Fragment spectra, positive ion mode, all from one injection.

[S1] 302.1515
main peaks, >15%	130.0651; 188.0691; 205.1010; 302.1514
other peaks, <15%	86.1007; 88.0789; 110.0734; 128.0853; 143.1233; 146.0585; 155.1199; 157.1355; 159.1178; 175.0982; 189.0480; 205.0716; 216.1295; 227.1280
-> Likely formula C16H19N3O3 ([M+H]+, ion C16H20N3O3+). A better scan would help confirm this. Estimated probability 0.71. Retention 123 s.
Possible structures for C16H19N3O3 [M+H]+ (probability): prolyltryptophan, O=C(O)C(Cc1c[nH]c2ccccc12)NC(=O)C1CCCN1 13%; something else 87%
Peaks: 130.0651 C9H8N+; 146.0585 C9H8NO+; 159.1178 C12H15+; 188.0691 C11H10NO2+; 302.1514 C16H20N3O3+ precursor

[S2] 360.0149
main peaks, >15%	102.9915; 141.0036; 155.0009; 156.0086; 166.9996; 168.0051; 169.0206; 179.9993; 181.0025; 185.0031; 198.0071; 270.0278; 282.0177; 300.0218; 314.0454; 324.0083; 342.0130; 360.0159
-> Not annotated. Retention 192 s.

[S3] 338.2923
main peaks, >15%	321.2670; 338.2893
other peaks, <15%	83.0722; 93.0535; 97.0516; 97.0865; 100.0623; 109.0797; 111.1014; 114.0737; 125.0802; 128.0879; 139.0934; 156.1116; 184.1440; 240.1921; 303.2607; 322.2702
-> Precursor loses NH3 to 321.2670. By mass alone: 93.0535 C3H9O3+. Retention 472 s.

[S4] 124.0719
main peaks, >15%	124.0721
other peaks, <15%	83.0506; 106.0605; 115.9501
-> Best ion formula, uncertain: C2H10N3O3+. A better scan would help confirm this. Retention 493 s.

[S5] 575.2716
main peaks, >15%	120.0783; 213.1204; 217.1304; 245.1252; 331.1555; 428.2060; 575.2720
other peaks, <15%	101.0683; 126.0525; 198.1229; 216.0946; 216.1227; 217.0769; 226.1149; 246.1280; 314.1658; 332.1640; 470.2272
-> Ranked ion formulas (unconfirmed): C28H39N4O9+ 0.26. Retention 129 s.

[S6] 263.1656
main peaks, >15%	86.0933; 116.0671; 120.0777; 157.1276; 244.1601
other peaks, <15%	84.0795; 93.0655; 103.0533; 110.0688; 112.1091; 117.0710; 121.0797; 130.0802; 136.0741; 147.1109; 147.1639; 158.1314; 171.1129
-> Unassigned. Retention 130 s.

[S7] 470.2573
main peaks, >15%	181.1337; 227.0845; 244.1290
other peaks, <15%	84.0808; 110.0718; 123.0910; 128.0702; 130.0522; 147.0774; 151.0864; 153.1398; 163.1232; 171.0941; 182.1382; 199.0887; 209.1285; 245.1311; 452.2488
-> Best ion formula, uncertain: C21H36N5O7+. This ion alone may not settle the call. Estimated probability 0.56. Retention 128 s.
Peaks: 123.0910 C7H11N2+; 147.0774 C5H11N2O3+; 151.0864 C8H11N2O+; 153.1398 C9H17N2+; 163.1232 C10H15N2+; 181.1337 C10H17N2O+; 209.1285 C11H17N2O2+; 244.1290 C10H18N3O4+; 452.2488 C21H34N5O6+ (H2O lost)

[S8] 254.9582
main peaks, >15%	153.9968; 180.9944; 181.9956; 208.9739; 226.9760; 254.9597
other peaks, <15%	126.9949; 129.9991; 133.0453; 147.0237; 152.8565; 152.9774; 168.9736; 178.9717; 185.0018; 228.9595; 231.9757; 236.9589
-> Likely inorganic or metal-containing ion. Estimated probability 0.80. Retention 190 s.

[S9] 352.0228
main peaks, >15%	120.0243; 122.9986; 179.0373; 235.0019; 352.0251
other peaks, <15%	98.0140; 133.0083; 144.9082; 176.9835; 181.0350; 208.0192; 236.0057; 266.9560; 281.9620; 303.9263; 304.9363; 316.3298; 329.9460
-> Ranked ion formulas (unconfirmed): C13H10N3O7S+ 0.30. Retention 194 s.

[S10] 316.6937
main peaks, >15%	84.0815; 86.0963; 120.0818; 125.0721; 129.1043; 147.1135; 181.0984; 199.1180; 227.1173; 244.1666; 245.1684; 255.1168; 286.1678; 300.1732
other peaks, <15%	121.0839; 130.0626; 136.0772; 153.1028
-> By mass alone: 86.0963 C5H12N+, 84.0815 C5H10N+. Often a marker: 86.0963 (leucine or isoleucine immonium), 84.0815 (lysine or pipecolate immonium); isomers are possible. Retention 125 s.

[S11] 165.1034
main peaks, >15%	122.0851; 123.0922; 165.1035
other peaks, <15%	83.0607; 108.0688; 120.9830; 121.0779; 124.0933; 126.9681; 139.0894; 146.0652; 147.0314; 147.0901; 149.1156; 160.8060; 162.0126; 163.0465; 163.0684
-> Likely formula C9H12N2O ([M+H]+, ion C9H13N2O+). Class: Diazines. A better scan would help confirm this. Estimated probability 0.91. Retention 126 s.
Peaks: 83.0607 C4H7N2+ (C5H6O lost); 123.0922 C7H11N2+ (C2H2O lost); 147.0901 C9H11N2+ (H2O lost); 165.1035 C9H13N2O+ precursor

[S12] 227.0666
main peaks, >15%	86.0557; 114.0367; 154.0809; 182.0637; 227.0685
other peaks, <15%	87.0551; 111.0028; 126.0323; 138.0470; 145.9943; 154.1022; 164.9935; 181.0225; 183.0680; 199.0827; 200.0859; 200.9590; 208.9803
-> Precursor loses C2H6O to 181.0225. By mass alone: 87.0551 C3H7N2O+. Retention 171 s.

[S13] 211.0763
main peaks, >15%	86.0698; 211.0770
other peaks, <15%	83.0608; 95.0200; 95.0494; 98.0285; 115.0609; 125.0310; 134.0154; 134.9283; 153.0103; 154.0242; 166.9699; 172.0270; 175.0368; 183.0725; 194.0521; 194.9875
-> By mass alone: 83.0608 C4H7N2+. Retention 325 s.

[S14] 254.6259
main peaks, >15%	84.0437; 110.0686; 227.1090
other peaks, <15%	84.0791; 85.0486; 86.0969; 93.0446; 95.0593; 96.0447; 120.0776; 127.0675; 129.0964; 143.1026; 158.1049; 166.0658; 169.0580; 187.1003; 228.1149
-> No confident match or formula. Retention 129 s.

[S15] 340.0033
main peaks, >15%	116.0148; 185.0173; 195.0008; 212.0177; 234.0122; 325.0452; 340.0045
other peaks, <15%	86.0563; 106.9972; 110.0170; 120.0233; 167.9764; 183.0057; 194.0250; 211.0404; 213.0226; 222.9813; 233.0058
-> Ranked ion formulas (unconfirmed): C14H11ClNO5S+ 0.10. Retention 172 s.

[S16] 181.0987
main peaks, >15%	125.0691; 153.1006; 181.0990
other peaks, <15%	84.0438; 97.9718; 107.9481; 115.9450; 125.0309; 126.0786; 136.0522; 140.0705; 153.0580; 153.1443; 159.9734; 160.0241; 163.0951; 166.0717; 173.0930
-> Ranked ion formulas (unconfirmed): C9H13N2O2+ 0.09. Retention 122 s.

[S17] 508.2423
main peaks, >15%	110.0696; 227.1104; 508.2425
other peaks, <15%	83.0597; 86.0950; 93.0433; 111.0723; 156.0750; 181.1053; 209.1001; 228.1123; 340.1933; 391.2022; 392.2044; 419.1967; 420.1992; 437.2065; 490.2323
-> By mass alone: 86.0950 C5H12N+. Often a marker: 86.0950 (leucine or isoleucine immonium); isomers are possible. Ranked ion formulas (unconfirmed): C28H34N3O6+ 0.14. Retention 128 s.

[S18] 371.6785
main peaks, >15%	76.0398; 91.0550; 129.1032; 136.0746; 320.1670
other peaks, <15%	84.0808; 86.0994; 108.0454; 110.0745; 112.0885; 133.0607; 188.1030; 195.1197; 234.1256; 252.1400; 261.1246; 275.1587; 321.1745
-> By mass alone: 129.1032 C6H13N2O+, 84.0808 C5H10N+, 76.0398 C2H6NO2+. Retention 128 s.

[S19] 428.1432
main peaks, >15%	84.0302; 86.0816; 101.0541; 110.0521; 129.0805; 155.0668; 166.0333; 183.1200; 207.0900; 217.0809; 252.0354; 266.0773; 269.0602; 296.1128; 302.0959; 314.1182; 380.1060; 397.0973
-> Precursor loses CH5N to 397.0973. Retention 138 s.

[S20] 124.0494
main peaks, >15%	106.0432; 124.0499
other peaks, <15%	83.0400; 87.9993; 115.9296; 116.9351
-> Composition C5H6N3O+; not identified further. A better scan would help confirm this. Retention 345 s.

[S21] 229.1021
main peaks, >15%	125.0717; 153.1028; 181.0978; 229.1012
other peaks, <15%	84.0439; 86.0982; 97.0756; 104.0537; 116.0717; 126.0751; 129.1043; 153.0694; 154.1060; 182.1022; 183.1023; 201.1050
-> Tentatively cyclo(methionylpropyl), CSCCC1NC(=O)C2CCCN2C1=O or a related isomer (C10H16N2O2S, [M+H]+). Estimated probability 0.60. Retention 119 s.
Possible structures for C10H16N2O2S [M+H]+ (probability): cyclo(methionylpropyl), CSCCC1NC(=O)C2CCCN2C1=O 60%; something else 40%
Peaks: 84.0439 C4H6NO+; 125.0717 C6H9N2O+; 153.1028 C8H13N2O+ (C2H4OS lost); 181.0978 C9H13N2O2+ (CH4S lost); 229.1012 C10H17N2O2S+ precursor

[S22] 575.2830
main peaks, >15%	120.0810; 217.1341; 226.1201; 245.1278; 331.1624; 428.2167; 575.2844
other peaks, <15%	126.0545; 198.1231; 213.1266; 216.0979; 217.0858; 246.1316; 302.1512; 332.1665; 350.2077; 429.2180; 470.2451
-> [M+H]+ of C27H38N6O8; probably NC(=O)CCC(NC(=O)C1CCCN1C(=O)C1CCCN1C(=O)C(N)Cc1ccccc1)C(=O)NC(CO)C(=O)O or a near isomer. Class: Polypeptides. Estimated probability 0.73. Retention 126 s.
Possible structures for C27H38N6O8 [M+H]+ (probability): NC(=O)CCC(NC(=O)C1CCCN1C(=O)C1CCCN1C(=O)C(N)Cc1ccccc1)C(=O)NC(CO)C(=O)O 73%; something else 27%
Peaks: 120.0810 C8H10N+; 126.0545 C6H8NO2+; 198.1231 C9H16N3O2+; 213.1266 C15H17O+; 216.0979 C8H14N3O4+; 217.0858 C13H13O3+; 217.1341 C13H17N2O+; 245.1278 C14H17N2O2+; 470.2451 C22H36N3O8+; 575.2844 C27H39N6O8+ precursor

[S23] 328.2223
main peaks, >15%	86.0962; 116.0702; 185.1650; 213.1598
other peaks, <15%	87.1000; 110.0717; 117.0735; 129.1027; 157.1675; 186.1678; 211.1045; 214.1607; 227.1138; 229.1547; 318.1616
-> Tentatively Ile-Val-Pro, CCC(C)C(N)C(=O)NC(C(=O)N1CCCC1C(=O)O)C(C)C or a related isomer (C16H29N3O4, [M+H]+). Class: Carboxylic acids and derivatives. Estimated probability 0.52. Retention 127 s.
Possible structures for C16H29N3O4 [M+H]+ (probability): Val-Leu-Pro, CC(C)CC(NC(=O)C(N)C(C)C)C(=O)N1CCCC1C(=O)O 29%; Val-Ile-Pro, CCC(C)C(NC(=O)C(N)C(C)C)C(=O)N1CCCC1C(=O)O 14%; Ile-Val-Pro, CCC(C)C(N)C(=O)NC(C(=O)N1CCCC1C(=O)O)C(C)C 6%; Leu-Val-Pro, CC(C)CC(N)C(=O)NC(C(=O)N1CCCC1C(=O)O)C(C)C 5%; something else 46%
Peaks: 86.0962 C5H12N+; 116.0702 C5H10NO2+; 185.1650 C10H21N2O+; 213.1598 C11H21N2O2+; 229.1547 C11H21N2O3+ (C5H9NO lost)

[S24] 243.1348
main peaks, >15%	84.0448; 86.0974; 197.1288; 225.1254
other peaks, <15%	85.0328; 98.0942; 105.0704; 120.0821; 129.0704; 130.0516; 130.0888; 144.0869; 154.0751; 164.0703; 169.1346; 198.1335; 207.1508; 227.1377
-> Likely formula C11H18N2O4 ([M+H]+, ion C11H19N2O4+). Class: Carboxylic acids and derivatives. Estimated probability 0.79. Retention 127 s.
Possible structures for C11H18N2O4 [M+H]+ (probability): 3-(5-butan-2-yl-3,6-dioxopiperazin-2-yl)propanoic acid, CCC(C)C1NC(=O)C(CCC(=O)O)NC1=O 7%; PyroglutamylIsoleucine, CCC(C)C(NC(=O)C1CCC(=O)N1)C(=O)O 6%; Pyroglutamylleucine, CC(C)CC(NC(=O)C1CCC(=O)N1)C(=O)O 5%; something else 82%
Peaks: 84.0448 C4H6NO+; 86.0974 C5H12N+; 105.0704 C8H9+; 120.0821 C8H10N+; 129.0704 C10H9+; 164.0703 C9H10NO2+ (C2H9NO2 lost); 169.1346 C9H17N2O+ (C2H2O3 lost); 197.1288 C10H17N2O2+ (CH2O2 lost)

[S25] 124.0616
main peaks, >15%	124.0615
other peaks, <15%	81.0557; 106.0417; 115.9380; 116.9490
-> Best ion formula, uncertain: C3H10NO4+. A better scan would help confirm this. Retention 422 s.

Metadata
Source given for the study: Escherichia coli
MS platform: maXis 4G
Preparation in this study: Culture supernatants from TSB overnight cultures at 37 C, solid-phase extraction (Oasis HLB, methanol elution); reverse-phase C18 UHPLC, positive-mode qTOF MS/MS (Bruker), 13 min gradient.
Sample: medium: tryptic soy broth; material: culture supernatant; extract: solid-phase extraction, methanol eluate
Data set: AMG Bloom Attack
MassIVE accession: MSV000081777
